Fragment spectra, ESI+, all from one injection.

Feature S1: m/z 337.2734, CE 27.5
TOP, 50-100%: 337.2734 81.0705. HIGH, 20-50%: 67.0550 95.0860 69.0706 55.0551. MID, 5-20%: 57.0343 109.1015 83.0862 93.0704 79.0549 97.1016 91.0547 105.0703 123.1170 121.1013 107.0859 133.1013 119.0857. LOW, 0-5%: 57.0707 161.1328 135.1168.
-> Likely the lipid MG 18:2 (C21H38O4, [M+H-H2O]+). Estimated probability 0.70.
Fragment ions: 55.0551 C4H7+; 57.0343 C3H5O+; 57.0707 C4H9+; 67.0550 C5H7+; 69.0706 C5H9+; 79.0549 C6H7+; 81.0705 C6H9+; 83.0862 C6H11+; 91.0547 C7H7+; 93.0704 C7H9+; 95.0860 C7H11+; 97.1016 C7H13+; 105.0703 C8H9+; 107.0859 C8H11+; 109.1015 C8H13+; 119.0857 C9H11+; 121.1013 C9H13+; 123.1170 C9H15+; 133.1013 C10H13+; 135.1168 C10H15+; 161.1328 C12H17+; 337.2734 C21H37O3+ (precursor)

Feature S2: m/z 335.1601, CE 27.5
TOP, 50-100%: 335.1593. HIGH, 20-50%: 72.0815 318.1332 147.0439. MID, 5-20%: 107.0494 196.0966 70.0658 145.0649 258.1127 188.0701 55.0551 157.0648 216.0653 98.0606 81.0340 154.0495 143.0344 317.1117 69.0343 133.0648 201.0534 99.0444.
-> Best ion formula, uncertain: C17H23N2O5+. Estimated probability 0.83.
Fragment ions: 55.0551 C4H7+; 69.0343 C4H5O+; 70.0658 C4H8N+; 72.0815 C4H10N+; 81.0340 C5H5O+; 98.0606 C5H8NO+; 99.0444 C5H7O2+; 107.0494 C7H7O+; 133.0648 C9H9O+; 143.0344 C6H7O4+; 145.0649 C10H9O+; 147.0439 C9H7O2+; 154.0495 C7H8NO3+; 157.0648 C11H9O+; 188.0701 C11H10NO2+; 196.0966 C10H14NO3+; 216.0653 C12H10NO3+; 258.1127 C15H16NO3+ loss of C2H7NO2; 318.1332 C17H20NO5+ loss of NH3; 335.1593 C17H23N2O5+ (precursor)

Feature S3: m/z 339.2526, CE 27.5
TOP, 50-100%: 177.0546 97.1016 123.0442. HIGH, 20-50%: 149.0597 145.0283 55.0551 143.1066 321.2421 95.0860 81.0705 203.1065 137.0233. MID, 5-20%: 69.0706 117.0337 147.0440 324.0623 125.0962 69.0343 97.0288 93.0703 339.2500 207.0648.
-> Composition C20H35O4+; not identified further. Estimated probability 0.99.
Fragment ions: 55.0551 C4H7+; 69.0343 C4H5O+; 69.0706 C5H9+; 81.0705 C6H9+; 93.0703 C7H9+; 95.0860 C7H11+; 97.0288 C5H5O2+; 97.1016 C7H13+; 117.0337 C8H5O+; 123.0442 C7H7O2+; 125.0962 C8H13O+; 137.0233 C7H5O3+; 143.1066 C8H15O2+; 147.0440 C9H7O2+; 149.0597 C9H9O2+; 321.2421 C20H33O3+ loss of H2O; 339.2500 C20H35O4+ (precursor)

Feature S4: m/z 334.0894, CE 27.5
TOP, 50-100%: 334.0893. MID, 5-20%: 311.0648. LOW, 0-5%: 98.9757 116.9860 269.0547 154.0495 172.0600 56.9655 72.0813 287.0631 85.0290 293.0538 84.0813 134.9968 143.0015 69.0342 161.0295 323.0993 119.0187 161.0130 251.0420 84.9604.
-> By mass alone: 85.0290 C4H5O2+, 84.0813 C5H10N+, 72.0813 C4H10N+.

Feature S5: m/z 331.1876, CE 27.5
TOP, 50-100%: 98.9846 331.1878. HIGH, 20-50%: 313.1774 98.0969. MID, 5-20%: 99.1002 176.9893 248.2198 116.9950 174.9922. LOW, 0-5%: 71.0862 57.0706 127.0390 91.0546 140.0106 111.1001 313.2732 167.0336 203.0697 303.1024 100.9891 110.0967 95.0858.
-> Neutral losses: H2O to 313.1774. By mass alone: 98.0969 C6H12N+.

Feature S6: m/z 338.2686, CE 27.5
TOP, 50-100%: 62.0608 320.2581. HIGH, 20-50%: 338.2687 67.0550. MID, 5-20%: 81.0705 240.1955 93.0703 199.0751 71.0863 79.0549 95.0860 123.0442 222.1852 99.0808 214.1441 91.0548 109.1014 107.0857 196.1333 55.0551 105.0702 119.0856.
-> A weak lead: NAE 18:3;O, C20H35NO3, [M+H]+. Estimated probability 0.68.
Fragment ions: 55.0551 C4H7+; 62.0608 C2H8NO+; 67.0550 C5H7+; 71.0863 C5H11+; 79.0549 C6H7+; 81.0705 C6H9+; 91.0548 C7H7+; 93.0703 C7H9+; 95.0860 C7H11+; 99.0808 C6H11O+; 105.0702 C8H9+; 107.0857 C8H11+; 109.1014 C8H13+; 119.0856 C9H11+; 123.0442 C7H7O2+; 196.1333 C11H18NO2+; 214.1441 C11H20NO3+; 222.1852 C14H24NO+; 240.1955 C14H26NO2+ loss of C6H10O; 320.2581 C20H34NO2+ loss of H2O; 338.2687 C20H36NO3+ (precursor)

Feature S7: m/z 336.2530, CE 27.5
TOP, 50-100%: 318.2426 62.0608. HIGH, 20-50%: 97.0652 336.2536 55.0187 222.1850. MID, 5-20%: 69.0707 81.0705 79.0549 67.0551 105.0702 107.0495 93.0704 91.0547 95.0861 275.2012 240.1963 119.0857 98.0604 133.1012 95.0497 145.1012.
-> A weak lead: NAE 18:4;O, C20H33NO3, [M+H]+. Estimated probability 0.70.
Fragment ions: 55.0187 C3H3O+; 62.0608 C2H8NO+; 67.0551 C5H7+; 69.0707 C5H9+; 79.0549 C6H7+; 81.0705 C6H9+; 91.0547 C7H7+; 93.0704 C7H9+; 95.0497 C6H7O+; 95.0861 C7H11+; 97.0652 C6H9O+; 98.0604 C5H8NO+; 105.0702 C8H9+; 107.0495 C7H7O+; 119.0857 C9H11+; 133.1012 C10H13+; 145.1012 C11H13+; 222.1850 C14H24NO+; 240.1963 C14H26NO2+ loss of C6H8O; 275.2012 C18H27O2+ loss of C2H7NO; 318.2426 C20H32NO2+ loss of H2O; 336.2536 C20H34NO3+ (precursor)

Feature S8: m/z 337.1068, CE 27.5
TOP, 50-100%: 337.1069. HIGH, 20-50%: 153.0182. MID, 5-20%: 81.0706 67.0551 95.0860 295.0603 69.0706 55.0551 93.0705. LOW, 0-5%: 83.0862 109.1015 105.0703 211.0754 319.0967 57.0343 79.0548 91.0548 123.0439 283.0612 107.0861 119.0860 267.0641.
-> Neutral losses: H2O to 319.0967, C3H6 to 295.0603. By mass alone: 123.0439 C7H7O2+, 119.0860 C9H11+, 109.1015 C8H13+, 107.0861 C8H11+, 105.0703 C8H9+, 95.0860 C7H11+, 93.0705 C7H9+, 91.0548 C7H7+, 83.0862 C6H11+, 81.0706 C6H9+, 79.0548 C6H7+.

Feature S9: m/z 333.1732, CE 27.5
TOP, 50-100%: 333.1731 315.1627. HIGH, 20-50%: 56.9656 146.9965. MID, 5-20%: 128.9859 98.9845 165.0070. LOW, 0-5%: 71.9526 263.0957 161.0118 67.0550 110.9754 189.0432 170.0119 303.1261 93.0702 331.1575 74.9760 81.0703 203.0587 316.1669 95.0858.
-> Reads as calcium adduct ion (CaC18H29O3+). Estimated probability 0.52.

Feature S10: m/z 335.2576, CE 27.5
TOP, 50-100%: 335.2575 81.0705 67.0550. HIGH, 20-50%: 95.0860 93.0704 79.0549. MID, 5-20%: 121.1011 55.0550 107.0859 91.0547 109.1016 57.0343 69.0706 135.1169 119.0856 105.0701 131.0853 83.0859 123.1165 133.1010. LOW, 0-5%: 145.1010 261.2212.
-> A weak lead: MG 18:3, C21H36O4, [M+H-H2O]+. Estimated probability 0.60.
Fragment ions: 55.0550 C4H7+; 57.0343 C3H5O+; 67.0550 C5H7+; 69.0706 C5H9+; 79.0549 C6H7+; 81.0705 C6H9+; 83.0859 C6H11+; 91.0547 C7H7+; 93.0704 C7H9+; 95.0860 C7H11+; 105.0701 C8H9+; 107.0859 C8H11+; 109.1016 C8H13+; 119.0856 C9H11+; 121.1011 C9H13+; 123.1165 C9H15+; 131.0853 C10H11+; 133.1010 C10H13+; 135.1169 C10H15+; 145.1010 C11H13+; 261.2212 C18H29O+ loss of C3H6O2; 335.2575 C21H35O3+ (precursor)

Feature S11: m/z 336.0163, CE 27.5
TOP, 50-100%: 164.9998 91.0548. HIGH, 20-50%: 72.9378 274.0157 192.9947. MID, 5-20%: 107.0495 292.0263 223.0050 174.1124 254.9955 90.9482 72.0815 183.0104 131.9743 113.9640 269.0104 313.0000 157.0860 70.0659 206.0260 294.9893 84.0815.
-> Reads as iron adduct ion (FeC13H14NO6+). Estimated probability 0.72.

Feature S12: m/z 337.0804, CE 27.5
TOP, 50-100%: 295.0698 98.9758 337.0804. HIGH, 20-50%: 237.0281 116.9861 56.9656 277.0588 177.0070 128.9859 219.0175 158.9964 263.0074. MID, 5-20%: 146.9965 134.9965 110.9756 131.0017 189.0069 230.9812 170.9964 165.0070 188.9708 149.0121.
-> Reads as calcium adduct ion (CaC11H21O9+). Estimated probability 0.89.

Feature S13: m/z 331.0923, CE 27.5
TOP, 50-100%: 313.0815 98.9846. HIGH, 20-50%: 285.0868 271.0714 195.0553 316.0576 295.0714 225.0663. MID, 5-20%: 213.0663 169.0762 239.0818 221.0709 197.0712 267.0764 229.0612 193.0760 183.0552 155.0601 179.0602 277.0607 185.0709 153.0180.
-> Neutral losses: H2O to 313.0815, 2 H2O to 295.0714, CH2O2 to 285.0868, C2H4O2 to 271.0714.

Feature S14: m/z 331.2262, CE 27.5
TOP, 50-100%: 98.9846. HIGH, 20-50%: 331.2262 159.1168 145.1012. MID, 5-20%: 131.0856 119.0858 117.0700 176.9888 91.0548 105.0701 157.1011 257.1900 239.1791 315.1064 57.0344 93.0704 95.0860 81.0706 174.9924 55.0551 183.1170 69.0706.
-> Composition C21H31O3+; not identified further. Estimated probability 1.00.
Fragment ions: 55.0551 C4H7+; 57.0344 C3H5O+; 69.0706 C5H9+; 81.0706 C6H9+; 91.0548 C7H7+; 93.0704 C7H9+; 95.0860 C7H11+; 105.0701 C8H9+; 117.0700 C9H9+; 119.0858 C9H11+; 131.0856 C10H11+; 145.1012 C11H13+; 157.1011 C12H13+; 159.1168 C12H15+; 183.1170 C14H15+; 239.1791 C18H23+ loss of C3H8O3; 257.1900 C18H25O+ loss of C3H6O2; 331.2262 C21H31O3+ (precursor)

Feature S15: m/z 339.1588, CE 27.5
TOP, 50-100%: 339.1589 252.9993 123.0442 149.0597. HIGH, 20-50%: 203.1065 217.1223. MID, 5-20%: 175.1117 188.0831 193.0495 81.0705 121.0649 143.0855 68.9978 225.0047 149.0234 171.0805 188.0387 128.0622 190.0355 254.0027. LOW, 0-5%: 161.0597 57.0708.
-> C21H23O4+; most likely C21H22O4 as [M+H]+. No structure assigned. Estimated probability 0.79.
Fragment ions: 57.0708 C4H9+; 68.9978 C3HO2+; 81.0705 C6H9+; 121.0649 C8H9O+; 123.0442 C7H7O2+; 143.0855 C11H11+; 149.0234 C8H5O3+; 149.0597 C9H9O2+; 161.0597 C10H9O2+; 171.0805 C12H11O+; 175.1117 C12H15O+; 188.0831 C12H12O2+•; 193.0495 C10H9O4+; 203.1065 C13H15O2+; 217.1223 C14H17O2+; 339.1589 C21H23O4+ (precursor)

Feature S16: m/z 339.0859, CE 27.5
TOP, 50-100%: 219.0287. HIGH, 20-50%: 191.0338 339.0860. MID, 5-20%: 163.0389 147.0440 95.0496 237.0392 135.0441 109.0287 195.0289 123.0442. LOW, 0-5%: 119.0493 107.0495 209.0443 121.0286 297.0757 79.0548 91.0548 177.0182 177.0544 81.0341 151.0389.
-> C19H15O6+; most likely C19H14O6 as [M+H]+. No structure assigned. Estimated probability 0.86.
Fragment ions: 95.0496 C6H7O+; 109.0287 C6H5O2+; 119.0493 C8H7O+; 123.0442 C7H7O2+; 135.0441 C8H7O2+; 147.0440 C9H7O2+; 163.0389 C9H7O3+; 191.0338 C10H7O4+; 195.0289 C9H7O5+; 219.0287 C11H7O5+; 237.0392 C11H9O6+; 339.0860 C19H15O6+ (precursor)

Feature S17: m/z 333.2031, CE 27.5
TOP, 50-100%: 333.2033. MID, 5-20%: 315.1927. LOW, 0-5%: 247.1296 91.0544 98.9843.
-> Best ion formula, uncertain: C18H30NaO4+. Estimated probability 0.89.
Fragment ions: 91.0544 C7H7+; 315.1927 C18H28NaO3+ loss of H2O; 333.2033 C18H30NaO4+ (precursor)

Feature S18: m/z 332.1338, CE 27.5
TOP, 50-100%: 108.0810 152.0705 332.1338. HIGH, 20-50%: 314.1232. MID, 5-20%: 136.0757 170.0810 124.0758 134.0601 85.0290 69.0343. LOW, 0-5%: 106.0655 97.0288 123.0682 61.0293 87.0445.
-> [M+H]+ of C14H21NO8; a weak lead is Pyridoxine + O-Hex, Cc1ncc(COC2OC(CO)C(O)C(O)C2O)c(CO)c1O or something close to it. Estimated probability 0.68.
Possible structures for C14H21NO8 [M+H]+ (probability): Pyridoxine + O-Hex, Cc1ncc(COC2OC(CO)C(O)C(O)C2O)c(CO)c1O 0.24; Cc1ncc(COCC2OC(O)C(O)C(O)C2O)c(CO)c1O 0.06; Cc1ncc(COC2(CO)OC(CO)C(O)C2O)c(CO)c1O 0.04; something else 0.66
Fragment ions: 69.0343 C4H5O+; 85.0290 C4H5O2+; 106.0655 C7H8N+; 108.0810 C7H10N+; 124.0758 C7H10NO+; 134.0601 C8H8NO+; 136.0757 C8H10NO+; 152.0705 C8H10NO2+; 170.0810 C8H12NO3+; 314.1232 C14H20NO7+ loss of H2O; 332.1338 C14H22NO8+ (precursor)

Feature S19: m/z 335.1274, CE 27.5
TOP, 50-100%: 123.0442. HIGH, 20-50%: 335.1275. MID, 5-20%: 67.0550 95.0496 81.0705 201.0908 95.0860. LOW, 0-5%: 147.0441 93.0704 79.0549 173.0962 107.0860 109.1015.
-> Best ion formula, uncertain: C21H19O4+. Estimated probability 0.87.
Fragment ions: 67.0550 C5H7+; 81.0705 C6H9+; 93.0704 C7H9+; 95.0496 C6H7O+; 95.0860 C7H11+; 123.0442 C7H7O2+; 147.0441 C9H7O2+; 201.0908 C13H13O2+; 335.1275 C21H19O4+ (precursor)

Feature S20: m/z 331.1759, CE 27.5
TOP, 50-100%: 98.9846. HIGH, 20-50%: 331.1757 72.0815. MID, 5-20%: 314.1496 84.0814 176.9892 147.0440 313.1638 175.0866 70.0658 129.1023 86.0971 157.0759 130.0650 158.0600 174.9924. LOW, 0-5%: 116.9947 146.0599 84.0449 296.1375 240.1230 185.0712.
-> C17H23N4O3+; most likely C17H22N4O3 as [M+H]+. No structure assigned. Some main peaks are unassigned, so the spectrum may be mixed.

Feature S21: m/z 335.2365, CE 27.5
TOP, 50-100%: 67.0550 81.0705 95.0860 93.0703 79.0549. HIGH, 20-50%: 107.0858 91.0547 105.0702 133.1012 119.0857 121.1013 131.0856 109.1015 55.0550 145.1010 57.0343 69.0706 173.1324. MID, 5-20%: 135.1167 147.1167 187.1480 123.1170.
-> By mass alone: 173.1324 C13H17+, 147.1167 C11H15+, 145.1010 C11H13+, 135.1167 C10H15+, 133.1012 C10H13+, 131.0856 C10H11+, 123.1170 C9H15+, 121.1013 C9H13+, 119.0857 C9H11+, 109.1015 C8H13+, 107.0858 C8H11+, 105.0702 C8H9+, 95.0860 C7H11+, 93.0703 C7H9+, 91.0547 C7H7+, 81.0705 C6H9+, 79.0549 C6H7+.

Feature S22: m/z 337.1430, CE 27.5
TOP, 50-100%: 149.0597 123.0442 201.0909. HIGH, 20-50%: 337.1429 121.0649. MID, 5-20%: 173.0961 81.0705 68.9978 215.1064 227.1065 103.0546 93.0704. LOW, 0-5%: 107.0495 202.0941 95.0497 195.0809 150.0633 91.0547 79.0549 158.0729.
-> C21H21O4+; most likely C21H20O4 as [M+H]+. No structure assigned. Estimated probability 0.74.
Fragment ions: 68.9978 C3HO2+; 81.0705 C6H9+; 93.0704 C7H9+; 103.0546 C8H7+; 121.0649 C8H9O+; 123.0442 C7H7O2+; 149.0597 C9H9O2+; 173.0961 C12H13O+; 201.0909 C13H13O2+; 215.1064 C14H15O2+; 227.1065 C15H15O2+; 337.1429 C21H21O4+ (precursor)

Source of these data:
Species named by the depositors: Ormosia hosiei
MS platform: Q Exactive
Project: Reference metabolome of Ormosia hosiei, several tissues, redundant spectra removed
